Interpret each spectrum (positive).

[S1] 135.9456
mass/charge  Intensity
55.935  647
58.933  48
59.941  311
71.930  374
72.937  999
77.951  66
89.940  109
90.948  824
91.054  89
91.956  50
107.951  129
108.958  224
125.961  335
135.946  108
Likely inorganic or metal-containing ion. (p = 0.80). RT 1.0 min.

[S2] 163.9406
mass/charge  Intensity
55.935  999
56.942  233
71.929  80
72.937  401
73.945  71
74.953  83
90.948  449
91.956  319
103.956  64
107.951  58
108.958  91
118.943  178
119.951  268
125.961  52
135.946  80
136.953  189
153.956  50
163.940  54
Likely inorganic or metal-containing ion. (p = 0.80). RT 1.0 min.

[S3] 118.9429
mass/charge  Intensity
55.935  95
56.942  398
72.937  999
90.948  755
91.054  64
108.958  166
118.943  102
Likely inorganic or metal-containing ion. (p = 0.80). RT 0.9 min.

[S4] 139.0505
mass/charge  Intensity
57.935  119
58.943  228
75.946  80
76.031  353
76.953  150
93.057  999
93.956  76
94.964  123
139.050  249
Ion C6H7N2O2+, likely [M+H]+ of C6H6N2O2; structure open. RT 1.0 min.

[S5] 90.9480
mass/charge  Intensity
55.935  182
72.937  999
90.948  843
Likely inorganic or metal-containing ion. This scan alone may not settle the call. (p = 0.78). RT 0.9 min.

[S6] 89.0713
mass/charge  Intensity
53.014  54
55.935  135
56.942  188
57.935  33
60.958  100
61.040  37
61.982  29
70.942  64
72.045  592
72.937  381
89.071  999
Ion C3H9N2O+, likely [M+H]+ of C3H8N2O; structure open. RT 0.9 min.

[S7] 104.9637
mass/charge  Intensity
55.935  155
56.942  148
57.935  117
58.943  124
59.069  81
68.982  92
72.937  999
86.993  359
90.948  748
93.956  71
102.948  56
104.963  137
Likely inorganic or metal-containing ion. (p = 0.80). RT 0.9 min.

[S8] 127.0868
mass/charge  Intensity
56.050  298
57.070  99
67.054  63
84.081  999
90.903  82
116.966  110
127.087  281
Ion C6H11N2O+, likely [M+H]+ of C6H10N2O; structure open. (p = 0.90). RT 0.9 min.
Candidates for C6H10N2O [M+H]+, with the chance of each: 14% C=CC1NC(=O)NC1C (in silico) | 10% 4-ethyl-5,6-dihydro-1H-pyrimidin-2-one, CCC1=NC(=O)NCC1 | 6% 5-ethyl-3,4-dihydro-1H-pyrimidin-2-one, CCC1=CNC(=O)NC1 | 4% 5-ethyl-4-methyl-1,3-oxazol-2-amine, CCc1oc(N)nc1C | 4% 4-ethyl-5-methyl-1,3-oxazol-2-amine, CCc1nc(N)oc1C | 62% not listed
Peaks: 56.050 C3H6N+ (loss of C3H5NO) | 57.070 C4H9+ (loss of C2H2N2O) | 67.054 C5H7+ (loss of CH4N2O) | 84.081 C5H10N+ (loss of HNCO) | 127.087 C6H11N2O+ precursor

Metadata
Sample origin: Mus musculus
MS platform: Orbitrap ID-X
Preparation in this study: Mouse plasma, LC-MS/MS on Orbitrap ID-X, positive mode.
Sample metadata: time: 24 h; treatment: Bothrops atrox venom; material: plasma; method: positive mode, Orbitrap ID-X
Dataset: Snake Metabolomics bothrops Daboia
Keywords: Snake Metabolomics
MassIVE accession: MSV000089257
